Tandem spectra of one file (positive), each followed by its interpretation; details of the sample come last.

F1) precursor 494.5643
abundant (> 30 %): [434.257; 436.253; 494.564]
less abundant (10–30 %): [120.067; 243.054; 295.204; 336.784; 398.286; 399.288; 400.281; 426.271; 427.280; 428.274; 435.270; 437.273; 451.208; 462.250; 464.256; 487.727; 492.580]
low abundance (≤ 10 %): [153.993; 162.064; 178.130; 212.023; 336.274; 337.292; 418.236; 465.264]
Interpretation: Best ion formula, uncertain: C34H72N+. May be an in-source fragment. Some main peaks are unassigned, so the spectrum may be mixed. Retention 515 s.

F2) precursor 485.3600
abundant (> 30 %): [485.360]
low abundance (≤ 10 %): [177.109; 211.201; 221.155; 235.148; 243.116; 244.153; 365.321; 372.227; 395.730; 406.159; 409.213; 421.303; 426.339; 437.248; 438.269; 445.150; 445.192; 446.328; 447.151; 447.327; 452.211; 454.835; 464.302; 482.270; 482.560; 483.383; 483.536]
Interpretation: Best ion formula, uncertain: C29H50NaO4+. Another ion of the same compound would help confirm this. Retention 550 s.

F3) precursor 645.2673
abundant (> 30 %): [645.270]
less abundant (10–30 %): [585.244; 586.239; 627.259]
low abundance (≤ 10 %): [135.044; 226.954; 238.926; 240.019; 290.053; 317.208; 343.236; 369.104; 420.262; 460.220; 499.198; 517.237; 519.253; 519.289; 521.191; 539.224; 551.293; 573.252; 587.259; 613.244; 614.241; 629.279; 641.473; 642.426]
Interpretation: Best ion formula, uncertain: C36H38N4NaO6+. Another ion of the same compound would help confirm this. (p = 0.69). Retention 559 s.
Peak assignments: m/z 135.044 C8H7O2+; m/z 585.244 C34H34N4NaO4+; m/z 586.239 C36H32N3O5+; m/z 613.244 C35H34N4NaO5+; m/z 627.259 C36H36N4NaO5+; m/z 645.270 precursor

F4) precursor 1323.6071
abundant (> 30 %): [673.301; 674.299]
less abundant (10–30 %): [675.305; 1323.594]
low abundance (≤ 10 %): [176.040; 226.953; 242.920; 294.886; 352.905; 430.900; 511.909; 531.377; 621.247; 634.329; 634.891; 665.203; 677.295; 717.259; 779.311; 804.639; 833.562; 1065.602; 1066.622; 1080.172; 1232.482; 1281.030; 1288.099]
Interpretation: The ion is C76H84N8NaO12+. Another ion of the same compound would help confirm this. Some main peaks are unassigned, so the spectrum may be mixed. Retention 601 s.

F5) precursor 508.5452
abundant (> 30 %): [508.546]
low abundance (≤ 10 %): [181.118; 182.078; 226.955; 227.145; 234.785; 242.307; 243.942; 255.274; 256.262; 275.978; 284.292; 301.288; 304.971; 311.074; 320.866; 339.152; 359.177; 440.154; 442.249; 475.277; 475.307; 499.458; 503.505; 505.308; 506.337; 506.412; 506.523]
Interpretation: Best ion formula, uncertain: C34H70NO+. Retention 611 s.

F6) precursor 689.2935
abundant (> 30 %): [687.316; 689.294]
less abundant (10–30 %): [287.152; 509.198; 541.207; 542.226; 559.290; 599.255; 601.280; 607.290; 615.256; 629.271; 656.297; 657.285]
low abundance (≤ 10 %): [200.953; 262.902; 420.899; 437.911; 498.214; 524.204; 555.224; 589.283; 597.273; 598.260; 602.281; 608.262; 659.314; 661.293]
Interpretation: C38H42N4NaO7+; most likely C38H42N4O7 as [M+Na]+. No structure assigned. Another ion of the same compound would help confirm this. (p = 0.80). Retention 622 s.
Peak assignments: m/z 629.271 C36H38N4NaO5+; m/z 689.294 precursor

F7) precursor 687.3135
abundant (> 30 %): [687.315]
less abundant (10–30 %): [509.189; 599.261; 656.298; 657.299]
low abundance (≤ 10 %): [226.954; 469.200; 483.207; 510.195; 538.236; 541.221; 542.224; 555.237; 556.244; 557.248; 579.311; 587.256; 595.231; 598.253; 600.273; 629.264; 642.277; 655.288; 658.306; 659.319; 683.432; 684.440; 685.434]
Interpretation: Best ion formula, uncertain: C39H44N4NaO6+. Another ion of the same compound would help confirm this. (p = 0.59). Retention 623 s.
Peak assignments: m/z 629.264 C37H38N2NaO6+; m/z 655.288 C38H40N4NaO5+; m/z 657.299 C38H42N4NaO5+; m/z 659.319 C38H44N4NaO5+; m/z 687.315 precursor

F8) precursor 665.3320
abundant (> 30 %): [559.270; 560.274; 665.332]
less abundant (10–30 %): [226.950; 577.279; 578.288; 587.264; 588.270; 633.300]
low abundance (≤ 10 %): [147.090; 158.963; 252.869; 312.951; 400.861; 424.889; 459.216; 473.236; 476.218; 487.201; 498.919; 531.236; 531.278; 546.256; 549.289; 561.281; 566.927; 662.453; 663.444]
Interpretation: C39H45N4O6+; most likely C39H44N4O6 as [M+H]+. No structure assigned. This scan alone may not settle the call. (p = 0.76). Retention 626 s.
Peak assignments: m/z 147.090 C9H11N2+; m/z 531.236 C33H31N4O3+; m/z 559.270 C35H35N4O3+; m/z 577.279 C35H37N4O4+; m/z 578.288 C37H40NO5+; m/z 587.264 C36H35N4O4+; m/z 588.270 C38H38NO5+; m/z 665.332 precursor

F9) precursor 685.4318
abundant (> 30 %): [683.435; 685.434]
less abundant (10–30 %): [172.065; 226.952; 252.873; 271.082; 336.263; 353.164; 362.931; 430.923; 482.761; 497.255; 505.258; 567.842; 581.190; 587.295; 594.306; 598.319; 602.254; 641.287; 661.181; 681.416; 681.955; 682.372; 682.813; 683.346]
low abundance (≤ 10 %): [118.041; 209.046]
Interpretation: Best ion formula, uncertain: C42H63NaO4P+. Another ion of the same compound would help confirm this. Some main peaks are unassigned, so the spectrum may be mixed. Retention 644 s.

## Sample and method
Species: Cyanobacteria
MS platform: maXis
Preparation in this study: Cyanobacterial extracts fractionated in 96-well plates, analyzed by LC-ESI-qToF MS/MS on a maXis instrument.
Sample metadata: method: LC-ESI-qToF MS/MS, maXis
Project: Cyanobacteria
MassIVE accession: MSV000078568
